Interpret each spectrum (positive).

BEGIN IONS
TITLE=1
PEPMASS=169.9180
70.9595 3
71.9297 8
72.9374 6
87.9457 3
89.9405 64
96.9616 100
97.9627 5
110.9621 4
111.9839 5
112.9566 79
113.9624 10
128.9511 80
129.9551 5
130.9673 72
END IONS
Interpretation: Reads as inorganic or metal-containing ion. Confidence 0.80. Observed at 12.1 min.

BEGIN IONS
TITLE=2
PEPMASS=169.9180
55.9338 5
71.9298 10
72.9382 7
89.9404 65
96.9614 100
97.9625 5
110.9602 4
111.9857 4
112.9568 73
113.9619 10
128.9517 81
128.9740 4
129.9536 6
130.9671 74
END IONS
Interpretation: Reads as inorganic or metal-containing ion. Confidence 0.80. Observed at 12.1 min.

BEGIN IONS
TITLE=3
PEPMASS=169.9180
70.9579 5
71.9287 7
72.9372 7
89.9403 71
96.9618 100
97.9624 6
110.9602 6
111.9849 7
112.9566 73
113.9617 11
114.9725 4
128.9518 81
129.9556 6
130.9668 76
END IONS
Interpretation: Reads as inorganic or metal-containing ion. Confidence 0.80. Observed at 12.2 min.

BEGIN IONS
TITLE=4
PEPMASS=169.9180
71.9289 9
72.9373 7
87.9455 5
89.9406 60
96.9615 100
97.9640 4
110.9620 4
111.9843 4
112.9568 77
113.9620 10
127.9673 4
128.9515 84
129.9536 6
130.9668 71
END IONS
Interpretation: Reads as inorganic or metal-containing ion. Confidence 0.80. Observed at 12.2 min.

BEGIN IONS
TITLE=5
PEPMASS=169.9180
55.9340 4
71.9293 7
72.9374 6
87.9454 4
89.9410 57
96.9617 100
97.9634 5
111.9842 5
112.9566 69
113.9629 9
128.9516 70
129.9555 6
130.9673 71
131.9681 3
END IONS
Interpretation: Reads as inorganic or metal-containing ion. Confidence 0.80. Observed at 12.0 min.

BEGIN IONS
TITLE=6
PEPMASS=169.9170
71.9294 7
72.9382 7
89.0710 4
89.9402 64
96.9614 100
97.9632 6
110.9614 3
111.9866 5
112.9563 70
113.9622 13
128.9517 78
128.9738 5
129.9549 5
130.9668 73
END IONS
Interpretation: Reads as inorganic or metal-containing ion. Confidence 0.80. Observed at 12.0 min.

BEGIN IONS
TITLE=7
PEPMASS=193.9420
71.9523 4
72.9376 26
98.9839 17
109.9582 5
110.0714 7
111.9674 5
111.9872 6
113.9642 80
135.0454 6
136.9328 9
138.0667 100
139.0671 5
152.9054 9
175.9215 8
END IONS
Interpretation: Reads as inorganic or metal-containing ion. Confidence 0.80. Observed at 11.8 min.

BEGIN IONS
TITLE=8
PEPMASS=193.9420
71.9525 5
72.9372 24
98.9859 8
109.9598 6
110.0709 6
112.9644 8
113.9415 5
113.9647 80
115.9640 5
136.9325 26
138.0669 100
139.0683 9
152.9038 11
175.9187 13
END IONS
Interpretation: Reads as inorganic or metal-containing ion. Confidence 0.80. Observed at 12.0 min.

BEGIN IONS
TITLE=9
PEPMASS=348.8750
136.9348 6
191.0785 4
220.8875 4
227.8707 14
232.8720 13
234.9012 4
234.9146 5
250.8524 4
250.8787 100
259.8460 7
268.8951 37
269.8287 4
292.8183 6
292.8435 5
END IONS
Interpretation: Reads as inorganic or metal-containing ion. Confidence 0.65. Observed at 11.7 min.

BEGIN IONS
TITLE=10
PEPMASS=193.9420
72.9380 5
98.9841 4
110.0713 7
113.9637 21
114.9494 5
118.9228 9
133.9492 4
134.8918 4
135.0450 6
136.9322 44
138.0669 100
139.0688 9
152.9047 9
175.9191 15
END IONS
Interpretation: Reads as inorganic or metal-containing ion. Confidence 0.80. Observed at 12.2 min.

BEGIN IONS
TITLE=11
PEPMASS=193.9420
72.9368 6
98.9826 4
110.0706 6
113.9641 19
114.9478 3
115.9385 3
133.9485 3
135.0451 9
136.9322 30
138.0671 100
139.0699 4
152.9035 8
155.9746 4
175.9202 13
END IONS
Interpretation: Reads as inorganic or metal-containing ion. Confidence 0.80. Observed at 12.2 min.

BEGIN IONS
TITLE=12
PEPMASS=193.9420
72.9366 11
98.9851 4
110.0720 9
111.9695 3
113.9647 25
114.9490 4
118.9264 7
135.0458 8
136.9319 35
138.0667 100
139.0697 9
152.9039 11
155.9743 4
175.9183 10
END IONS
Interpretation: Reads as inorganic or metal-containing ion. Confidence 0.80. Observed at 12.2 min.

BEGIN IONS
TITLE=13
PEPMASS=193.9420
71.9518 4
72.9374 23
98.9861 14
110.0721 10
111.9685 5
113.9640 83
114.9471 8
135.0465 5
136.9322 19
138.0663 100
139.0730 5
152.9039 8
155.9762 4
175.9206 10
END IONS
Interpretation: Reads as inorganic or metal-containing ion. Confidence 0.80. Observed at 11.9 min.

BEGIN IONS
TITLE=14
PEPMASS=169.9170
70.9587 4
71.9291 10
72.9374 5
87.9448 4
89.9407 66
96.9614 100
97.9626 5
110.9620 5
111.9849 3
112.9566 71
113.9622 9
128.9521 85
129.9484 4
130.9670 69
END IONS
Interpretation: Reads as inorganic or metal-containing ion. Confidence 0.80. Observed at 12.2 min.

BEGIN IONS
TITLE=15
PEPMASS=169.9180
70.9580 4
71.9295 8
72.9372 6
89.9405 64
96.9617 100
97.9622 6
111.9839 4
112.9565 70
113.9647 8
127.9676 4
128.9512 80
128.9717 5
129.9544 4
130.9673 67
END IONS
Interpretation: Reads as inorganic or metal-containing ion. Confidence 0.80. Observed at 12.0 min.

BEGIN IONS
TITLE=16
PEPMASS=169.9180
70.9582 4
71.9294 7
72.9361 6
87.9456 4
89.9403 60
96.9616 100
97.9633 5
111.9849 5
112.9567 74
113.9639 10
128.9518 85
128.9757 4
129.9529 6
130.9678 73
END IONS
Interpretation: Reads as inorganic or metal-containing ion. Confidence 0.80. Observed at 12.1 min.

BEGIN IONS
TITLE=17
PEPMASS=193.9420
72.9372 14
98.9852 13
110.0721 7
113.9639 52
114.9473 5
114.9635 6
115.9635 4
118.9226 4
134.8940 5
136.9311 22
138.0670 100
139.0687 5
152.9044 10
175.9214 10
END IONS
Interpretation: Reads as inorganic or metal-containing ion. Confidence 0.80. Observed at 11.9 min.

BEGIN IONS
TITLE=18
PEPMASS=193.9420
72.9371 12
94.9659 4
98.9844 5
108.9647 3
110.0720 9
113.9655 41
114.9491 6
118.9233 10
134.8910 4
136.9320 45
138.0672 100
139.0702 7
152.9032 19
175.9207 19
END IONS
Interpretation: Reads as inorganic or metal-containing ion. Confidence 0.80. Observed at 12.0 min.

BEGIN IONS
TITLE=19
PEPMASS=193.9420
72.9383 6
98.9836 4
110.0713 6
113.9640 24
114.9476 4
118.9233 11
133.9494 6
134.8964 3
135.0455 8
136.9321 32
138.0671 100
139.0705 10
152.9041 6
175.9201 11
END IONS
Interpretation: Reads as inorganic or metal-containing ion. Confidence 0.80. Observed at 12.2 min.

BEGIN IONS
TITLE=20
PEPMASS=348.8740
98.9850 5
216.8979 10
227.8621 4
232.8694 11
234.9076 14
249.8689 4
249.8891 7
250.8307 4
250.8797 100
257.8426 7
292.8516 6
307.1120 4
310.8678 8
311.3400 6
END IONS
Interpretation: Reads as inorganic or metal-containing ion. Confidence 0.80. Observed at 11.9 min.

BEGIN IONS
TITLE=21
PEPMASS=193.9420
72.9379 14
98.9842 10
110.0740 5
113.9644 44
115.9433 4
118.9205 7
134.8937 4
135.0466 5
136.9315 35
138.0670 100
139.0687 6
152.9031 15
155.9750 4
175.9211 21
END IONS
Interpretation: Reads as inorganic or metal-containing ion. Confidence 0.80. Observed at 12.0 min.

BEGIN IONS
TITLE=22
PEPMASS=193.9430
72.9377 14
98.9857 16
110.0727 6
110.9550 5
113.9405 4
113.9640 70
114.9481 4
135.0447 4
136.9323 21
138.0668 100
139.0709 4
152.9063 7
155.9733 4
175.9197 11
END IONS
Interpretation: Reads as inorganic or metal-containing ion. Confidence 0.80. Observed at 11.9 min.

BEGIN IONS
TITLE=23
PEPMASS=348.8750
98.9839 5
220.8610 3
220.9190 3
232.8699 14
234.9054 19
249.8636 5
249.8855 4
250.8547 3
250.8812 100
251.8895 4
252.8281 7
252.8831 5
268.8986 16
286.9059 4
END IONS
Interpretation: Reads as inorganic or metal-containing ion. Confidence 0.80. Observed at 11.8 min.

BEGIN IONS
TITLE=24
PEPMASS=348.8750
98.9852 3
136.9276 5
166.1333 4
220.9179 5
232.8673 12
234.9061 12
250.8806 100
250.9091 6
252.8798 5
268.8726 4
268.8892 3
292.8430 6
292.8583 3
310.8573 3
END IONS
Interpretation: Reads as inorganic or metal-containing ion. Confidence 0.80. Observed at 11.8 min.

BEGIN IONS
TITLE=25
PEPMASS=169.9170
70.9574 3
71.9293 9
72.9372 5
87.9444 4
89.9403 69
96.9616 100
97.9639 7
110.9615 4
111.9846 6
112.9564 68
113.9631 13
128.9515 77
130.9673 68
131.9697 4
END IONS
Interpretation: Reads as inorganic or metal-containing ion. Confidence 0.80. Observed at 12.0 min.

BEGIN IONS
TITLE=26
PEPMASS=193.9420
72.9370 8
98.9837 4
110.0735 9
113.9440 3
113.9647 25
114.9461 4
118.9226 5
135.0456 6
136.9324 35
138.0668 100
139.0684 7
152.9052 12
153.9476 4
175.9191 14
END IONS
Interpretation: Reads as inorganic or metal-containing ion. Confidence 0.80. Observed at 12.1 min.

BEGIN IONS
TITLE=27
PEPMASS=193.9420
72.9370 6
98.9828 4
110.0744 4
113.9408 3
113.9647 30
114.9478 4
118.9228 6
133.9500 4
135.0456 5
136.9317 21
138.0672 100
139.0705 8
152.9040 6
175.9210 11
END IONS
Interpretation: Reads as inorganic or metal-containing ion. Confidence 0.80. Observed at 12.1 min.

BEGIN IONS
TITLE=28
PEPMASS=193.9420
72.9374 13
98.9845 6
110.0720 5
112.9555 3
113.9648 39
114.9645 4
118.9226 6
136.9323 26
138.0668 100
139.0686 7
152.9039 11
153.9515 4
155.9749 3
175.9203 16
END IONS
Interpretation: Reads as inorganic or metal-containing ion. Confidence 0.80. Observed at 12.0 min.

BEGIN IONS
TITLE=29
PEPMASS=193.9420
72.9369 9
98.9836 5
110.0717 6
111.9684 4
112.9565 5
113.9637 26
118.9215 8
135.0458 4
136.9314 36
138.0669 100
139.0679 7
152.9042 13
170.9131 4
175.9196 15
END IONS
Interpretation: Reads as inorganic or metal-containing ion. Confidence 0.80. Observed at 12.1 min.

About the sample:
Organism or sample type: Camellia sinensis
This injection: material: green tea
Data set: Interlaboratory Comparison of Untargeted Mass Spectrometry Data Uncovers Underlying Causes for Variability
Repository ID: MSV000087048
